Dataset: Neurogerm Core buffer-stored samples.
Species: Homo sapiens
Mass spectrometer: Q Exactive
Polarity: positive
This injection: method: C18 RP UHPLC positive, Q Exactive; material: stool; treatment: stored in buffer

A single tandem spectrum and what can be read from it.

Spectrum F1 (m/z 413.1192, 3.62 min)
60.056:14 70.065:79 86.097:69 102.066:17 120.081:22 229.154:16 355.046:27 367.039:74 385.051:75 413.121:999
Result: By mass alone: 120.081 C8H10N+, 102.066 C3H8N3O+, 86.097 C5H12N+, 70.065 C4H8N+. Possible markers: 120.081 (phenylalanine immonium), 86.097 (leucine or isoleucine immonium), 70.065 (proline immonium). Formula: undetermined. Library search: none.
